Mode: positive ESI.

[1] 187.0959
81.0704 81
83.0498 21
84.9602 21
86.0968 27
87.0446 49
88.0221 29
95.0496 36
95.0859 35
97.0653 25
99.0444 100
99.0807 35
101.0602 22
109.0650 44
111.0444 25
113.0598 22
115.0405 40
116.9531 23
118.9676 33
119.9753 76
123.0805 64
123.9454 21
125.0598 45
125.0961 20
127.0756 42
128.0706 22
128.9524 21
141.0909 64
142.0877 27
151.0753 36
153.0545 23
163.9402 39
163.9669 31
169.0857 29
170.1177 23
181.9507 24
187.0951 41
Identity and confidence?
Mass differences fit 2 H2O to 151.0753, CH2O2 to 141.0909, C2H4O2 to 127.0756, CH2O2 + H2O to 123.0805. Small ions: 141.0909 C8H13O2+, 128.0706 C6H10NO2+, 127.0756 C7H11O2+, 125.0961 C8H13O+, 125.0598 C7H9O2+, 123.0805 C8H11O+, 113.0598 C6H9O2+, 111.0444 C6H7O2+, 109.0650 C7H9O+, 101.0602 C5H9O2+, 99.0807 C6H11O+, 99.0444 C5H7O2+, 97.0653 C6H9O+, 95.0859 C7H11+, 95.0496 C6H7O+, 87.0446 C4H7O2+, 83.0498 C5H7O+, 81.0704 C6H9+. Retention time: 39 s.

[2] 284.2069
89.0602 69 C4H9O2+ (loss of C8H21NO4)
95.0499 4 C6H7O+ (loss of C6H23NO5)
133.0859 51 C6H13O3+ (loss of C6H17NO3)
151.0978 4
152.0583 8
177.1144 9
183.1156 4
195.1246 3
225.0463 9
239.1487 100 C10H23O6+ (loss of C2H7N)
240.1525 12
240.2346 3
269.1635 7
What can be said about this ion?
Tentatively 3,6,9,12,15-Pentaoxaheptadecan-1-ol, CCOCCOCCOCCOCCOCCO (C12H26O6, [M+NH4]+). Likely class: Organooxygen compounds. Confidence 0.53. Retention time: 41 s.
Possible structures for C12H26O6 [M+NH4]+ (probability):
  3,6,9,12,15-Pentaoxaheptadecan-1-ol, CCOCCOCCOCCOCCOCCO 53%
  not listed 47%

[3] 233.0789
83.0505 11
84.9612 9
85.0297 9
85.0661 9
93.0714 9
95.0495 22 C6H7O+ (loss of C5H7NaO3)
95.0866 6 C7H11+ (loss of C4H3NaO4)
97.0662 14
99.0444 56 C5H7O2+ (loss of C6H7NaO2)
101.0609 8 C5H9O2+ (loss of C6H5NaO2)
107.0865 6 C8H11+ (loss of C3H3NaO4)
109.0660 10
111.0821 13
113.0600 25 C6H9O2+ (loss of C5H5NaO2)
117.0563 12
117.9992 8
123.0454 8
125.0607 6 C7H9O2+ (loss of C4H5NaO2)
125.0978 8
127.0762 6 C7H11O2+ (loss of C4H3NaO2)
135.0807 18 C9H11O+ (loss of C2H3NaO3)
139.0752 23 C8H11O2+ (loss of C3H3NaO2)
141.0562 10
151.0769 7
153.0930 35
155.0703 32 C8H11O3+ (loss of C3H3NaO)
163.0751 18 C10H11O2+ (loss of CH3NaO2)
170.1201 10
172.0995 8
181.0857 69 C10H13O3+ (loss of CHNaO)
188.1310 11
199.0963 89
207.0331 7
214.1452 7
215.0922 19
233.0782 100 C11H14NaO4+ (precursor)
Which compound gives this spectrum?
Ion formula C11H14NaO4+; adduct and structure open. This ion alone may not settle the call. Confidence 0.93. Retention time: 45 s.

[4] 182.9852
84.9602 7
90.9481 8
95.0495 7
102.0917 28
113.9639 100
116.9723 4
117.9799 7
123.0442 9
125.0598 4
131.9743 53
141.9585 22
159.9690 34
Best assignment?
Likely iron adduct ion: FeC5H7N2O2+. Confidence 0.70. Retention time: 39 s.

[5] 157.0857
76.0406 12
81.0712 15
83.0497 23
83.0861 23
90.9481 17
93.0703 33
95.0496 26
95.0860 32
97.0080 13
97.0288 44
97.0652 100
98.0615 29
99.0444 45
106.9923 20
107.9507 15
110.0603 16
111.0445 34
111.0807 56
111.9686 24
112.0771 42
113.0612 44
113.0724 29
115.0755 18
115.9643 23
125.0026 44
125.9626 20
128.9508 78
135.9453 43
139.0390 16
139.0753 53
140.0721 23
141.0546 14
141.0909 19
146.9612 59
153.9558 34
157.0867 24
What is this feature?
Ion formula C8H13O3+; adduct and structure open. This scan alone may not settle the call. Retention time: 37 s.

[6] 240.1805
89.0602 37 C4H9O2+ (loss of C6H17NO3)
107.0706 5 C4H11O3+ (*OCCOCCO)
133.0860 24
151.0965 4 C6H15O4+ (*OCCOCCOCCO)
177.1122 5 C8H17O4+ (loss of C2H9NO)
195.1226 100 C8H19O5+ (loss of C2H7N)
196.1259 11
Which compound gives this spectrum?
[M+NH4]+ of C10H22O5, probably 3,6,9,12-Tetraoxatetradecan-1-ol, CCOCCOCCOCCOCCO. Likely class: Organooxygen compounds. Confidence 0.73. Retention time: 38 s.
Possible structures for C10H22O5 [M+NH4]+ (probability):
  3,6,9,12-Tetraoxatetradecan-1-ol, CCOCCOCCOCCOCCO 73%
  not listed 27%

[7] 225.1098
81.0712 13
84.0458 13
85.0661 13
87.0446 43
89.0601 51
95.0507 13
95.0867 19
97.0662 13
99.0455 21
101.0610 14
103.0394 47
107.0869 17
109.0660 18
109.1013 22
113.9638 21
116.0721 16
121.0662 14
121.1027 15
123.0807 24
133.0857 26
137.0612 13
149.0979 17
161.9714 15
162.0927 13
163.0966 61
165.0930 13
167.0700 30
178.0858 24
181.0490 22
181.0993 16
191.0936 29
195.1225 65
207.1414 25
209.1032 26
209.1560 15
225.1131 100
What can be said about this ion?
Small ions: 109.1013 C8H13+, 103.0394 C4H7O3+, 89.0601 C4H9O2+, 87.0446 C4H7O2+. Often a marker: 89.0601 (polyethylene glycol unit); isomers are possible. Retention time: 41 s.

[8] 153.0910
79.0548 8 C6H7+ (loss of C3H6O2)
81.0340 4 C5H5O+ (loss of C4H8O)
81.0705 14 C6H9+ (loss of C3H4O2)
83.0497 6 C5H7O+ (loss of C4H6O)
85.0298 4
90.9481 10
91.0546 5 C7H7+ (loss of C2H6O2)
93.0341 5 C6H5O+ (loss of C3H8O)
93.0703 12 C7H9+ (loss of C2H4O2)
95.0495 100 C6H7O+ (loss of C3H6O)
95.0859 10 C7H11+ (loss of C2H2O2)
96.0538 4
97.0652 10 C6H9O+ (loss of C3H4O)
99.0444 7 C5H7O2+ (loss of C4H6)
107.0494 17 C7H7O+ (loss of C2H6O)
107.0859 8 C8H11+ (loss of CH2O2)
109.0291 5 C6H5O2+ (loss of C3H8)
109.0650 21 C7H9O+ (loss of C2H4O)
109.1013 8 C8H13+ (loss of CO2)
109.9589 8
110.0318 4
111.0444 45 C6H7O2+ (loss of C3H6)
111.0806 17 C7H11O+ (loss of C2H2O)
111.9699 4
113.9639 60
125.0598 31 C7H9O2+ (loss of C2H4)
125.0976 4
127.0754 6 C7H11O2+ (loss of C2H2)
130.0166 6
130.9821 16
131.9743 35
135.0805 6 C9H11O+ (loss of H2O)
137.0231 6
137.0599 6 C8H9O2+ (loss of CH4)
137.0977 4
153.0907 14 C9H13O2+ (precursor)
What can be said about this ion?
C9H13O2+; most likely C9H12O2 as [M+H]+. No structure assigned. Confidence 0.70. Retention time: 42 s.

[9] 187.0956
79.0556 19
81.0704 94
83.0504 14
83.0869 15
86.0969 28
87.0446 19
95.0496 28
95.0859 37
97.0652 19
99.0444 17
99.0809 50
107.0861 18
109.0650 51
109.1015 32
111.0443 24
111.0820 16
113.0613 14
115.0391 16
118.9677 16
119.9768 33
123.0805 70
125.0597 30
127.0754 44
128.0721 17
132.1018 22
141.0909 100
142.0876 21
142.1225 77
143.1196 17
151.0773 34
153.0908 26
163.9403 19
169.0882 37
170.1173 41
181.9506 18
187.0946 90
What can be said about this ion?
Mass differences fit CH2O2 to 141.0909, C2H4O2 to 127.0754, CH2O2 + H2O to 123.0805. Small ions: 141.0909 C8H13O2+, 127.0754 C7H11O2+, 125.0597 C7H9O2+, 123.0805 C8H11O+, 115.0391 C5H7O3+, 111.0443 C6H7O2+, 109.1015 C8H13+, 109.0650 C7H9O+, 107.0861 C8H11+, 99.0809 C6H11O+, 99.0444 C5H7O2+, 97.0652 C6H9O+, 95.0859 C7H11+, 95.0496 C6H7O+, 87.0446 C4H7O2+, 81.0704 C6H9+. Retention time: 45 s.

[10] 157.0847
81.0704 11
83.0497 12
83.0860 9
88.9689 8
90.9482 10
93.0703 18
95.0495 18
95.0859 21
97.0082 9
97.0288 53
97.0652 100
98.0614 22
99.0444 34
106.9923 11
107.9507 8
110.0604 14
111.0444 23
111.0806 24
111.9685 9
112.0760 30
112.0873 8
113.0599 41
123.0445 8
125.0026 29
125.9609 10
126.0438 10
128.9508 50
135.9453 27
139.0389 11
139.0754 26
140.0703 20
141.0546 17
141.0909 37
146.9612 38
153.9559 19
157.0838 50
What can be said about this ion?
Mass differences fit H2O to 139.0754, CH5N to 126.0438, CH2O2 to 111.0806. Small ions: 141.0546 C7H9O3+, 113.0599 C6H9O2+, 112.0873 C5H10N3+, 112.0760 C6H10NO+, 111.0806 C7H11O+, 111.0444 C6H7O2+, 110.0604 C6H8NO+, 99.0444 C5H7O2+, 97.0652 C6H9O+, 97.0288 C5H5O2+, 95.0859 C7H11+, 95.0495 C6H7O+, 93.0703 C7H9+, 83.0860 C6H11+, 83.0497 C5H7O+, 81.0704 C6H9+. Retention time: 43 s.

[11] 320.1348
85.0298 27
86.0977 4
89.0607 6 C4H9O2+
95.0504 3
97.0295 6 C5H5O2+
109.0286 59 C6H5O2+
111.1183 4
120.0825 6
125.0242 4 C6H5O3+ (loss of C7H17NO5)
127.0402 12
141.0546 100 C7H9O3+ (loss of C6H13NO5)
142.0592 6
145.0509 11
154.0014 3
157.0510 7
158.0547 4
195.1241 6
259.1188 29 C12H19O6+ (loss of CH3NO2)
260.1216 10
303.1434 4
320.1345 3 C13H22NO8+ (precursor)
Identity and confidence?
C13H22NO8+; most likely C13H18O8 as [M+NH4]+. No structure assigned. This scan alone may not settle the call. Confidence 0.83. Retention time: 40 s.
Possible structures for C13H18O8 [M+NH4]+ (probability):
  Methoxybenzenediol + O-Hex, COc1cc(O)ccc1OC1OC(CO)C(O)C(O)C1O 21%
  COc1cc(O)cc(OC2OC(CO)C(O)C(O)C2O)c1 11%
  Tachioside, COc1cc(OC2OC(CO)C(O)C(O)C2O)ccc1O 10%
  COc1ccc(O)c(OC2OC(CO)C(O)C(O)C2O)c1 5%
  COc1c(O)cccc1OC1OC(CO)C(O)C(O)C1O 5%
  not listed 48%

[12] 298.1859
81.0708 4
84.9606 4
85.0298 27
87.0446 48 C4H7O2+
89.0602 100 C4H9O2+
95.0500 5 C6H7O+
95.0867 6
99.0449 5 C5H7O2+ (loss of C7H21NO5)
101.0605 5 C5H9O2+ (loss of C7H19NO5)
103.0404 25
103.0768 4
105.0719 4
116.0717 5
119.0721 4
121.0871 5 C5H13O3+ (loss of C7H15NO4)
121.1022 4 C9H13+ (loss of C3H15NO7)
123.0813 5 C8H11O+ (loss of C4H17NO6)
127.0399 5 C6H7O3+ (loss of C6H21NO4)
131.0715 13
131.9751 4
133.0858 73 C6H13O3+ (loss of C6H15NO4)
145.0516 14
149.0961 4
151.0985 4
152.0591 6
177.1142 15 C11H15NO+•
181.0869 5 C10H13O3+ (loss of C2H15NO4)
207.0676 4
207.1057 6
207.1225 26 C9H19O5+ (loss of C3H9NO2)
215.0253 4
217.9931 4
231.0552 6
235.1211 16
253.1275 46
283.1752 63
What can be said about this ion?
C12H28NO7+; most likely C12H24O7 as [M+NH4]+. No structure assigned. Confidence 0.76. Retention time: 44 s.

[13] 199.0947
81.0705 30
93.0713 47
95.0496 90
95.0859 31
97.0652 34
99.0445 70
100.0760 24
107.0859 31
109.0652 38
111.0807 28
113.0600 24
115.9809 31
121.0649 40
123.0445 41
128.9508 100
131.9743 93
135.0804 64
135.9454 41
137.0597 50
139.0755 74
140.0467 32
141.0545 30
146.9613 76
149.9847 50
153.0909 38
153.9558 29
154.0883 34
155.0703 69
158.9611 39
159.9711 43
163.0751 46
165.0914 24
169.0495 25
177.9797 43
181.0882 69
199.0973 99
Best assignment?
Mass differences fit 2 H2O to 163.0751. Small ions: 155.0703 C8H11O3+, 141.0545 C7H9O3+, 135.0804 C9H11O+, 123.0445 C7H7O2+, 121.0649 C8H9O+, 111.0807 C7H11O+. Retention time: 44 s.

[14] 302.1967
84.0454 3 C4H6NO+
84.9608 4
85.0293 4 C4H5O2+
85.0660 3
86.0970 22 C5H12N+
89.0610 4
95.0504 5
99.0450 3 C5H7O2+
102.0917 57 C5H12NO+
103.0962 3
109.0657 5 C7H9O+ (loss of C8H19NO4)
109.1020 4 C8H13+ (loss of C7H15NO5)
111.1181 11
114.0562 4
116.0710 18 C5H10NO2+ (loss of C10H18O3)
123.0453 3 C7H7O2+ (loss of C8H21NO3)
123.0820 4
123.1169 19 C9H15+ (loss of C6H13NO5)
137.0615 14
141.0555 4 C7H9O3+ (loss of C8H19NO2)
143.0713 3 C7H11O3+ (loss of C8H17NO2)
145.0511 11
151.0409 13
157.1341 3
162.0770 8 C6H12NO4+ (loss of C9H16O)
163.0406 4
165.0568 3
200.1276 43 C10H18NO3+ (loss of C5H10O2)
202.1071 35 C9H16NO4+ (loss of C6H12O)
203.1132 11
240.1409 3
240.1620 6
261.0072 3
279.0200 6
285.1882 4
302.1960 100 C15H28NO5+ (precursor)
Annotation?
Tentatively CC1(C)CC(OC(=O)CCC(=O)O)CC(C)(C)N1CCO (C15H27NO5, [M+H]+). This scan alone may not settle the call. Confidence 0.62. Retention time: 42 s.
Possible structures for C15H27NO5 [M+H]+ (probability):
  CC1(C)CC(OC(=O)CCC(=O)O)CC(C)(C)N1CCO 62%
  not listed 38%

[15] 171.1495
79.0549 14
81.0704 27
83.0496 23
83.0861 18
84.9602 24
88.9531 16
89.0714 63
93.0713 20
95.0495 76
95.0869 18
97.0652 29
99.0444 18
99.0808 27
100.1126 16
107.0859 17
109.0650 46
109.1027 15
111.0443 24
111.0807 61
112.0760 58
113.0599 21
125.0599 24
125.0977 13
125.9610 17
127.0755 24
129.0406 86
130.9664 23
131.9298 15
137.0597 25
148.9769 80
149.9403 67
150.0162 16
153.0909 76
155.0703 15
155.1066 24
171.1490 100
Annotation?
Tentative composition C9H19N2O+. This scan alone may not settle the call. Much of the strong signal is not assigned to this ion. Retention time: 43 s.

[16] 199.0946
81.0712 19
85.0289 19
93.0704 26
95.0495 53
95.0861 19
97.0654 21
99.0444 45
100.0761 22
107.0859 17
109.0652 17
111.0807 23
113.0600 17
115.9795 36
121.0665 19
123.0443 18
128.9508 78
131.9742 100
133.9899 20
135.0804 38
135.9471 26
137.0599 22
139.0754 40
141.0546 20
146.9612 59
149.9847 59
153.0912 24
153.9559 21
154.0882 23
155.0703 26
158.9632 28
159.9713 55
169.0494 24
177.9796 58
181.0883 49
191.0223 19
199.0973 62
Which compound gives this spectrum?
Small ions: 155.0703 C8H11O3+, 141.0546 C7H9O3+, 135.0804 C9H11O+, 123.0443 C7H7O2+. Retention time: 38 s.

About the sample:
Species named by the depositors: Bike
MS platform: Q Exactive
Preparation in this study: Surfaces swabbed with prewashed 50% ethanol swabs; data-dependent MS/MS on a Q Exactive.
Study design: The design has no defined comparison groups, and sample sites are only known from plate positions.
Setting: bike and helmet surfaces
Material: swab of bike, helmet or lock surface
Extract: 50% ethanol swab
Title: Wide MS Course Human Habitat Group 1
Accession: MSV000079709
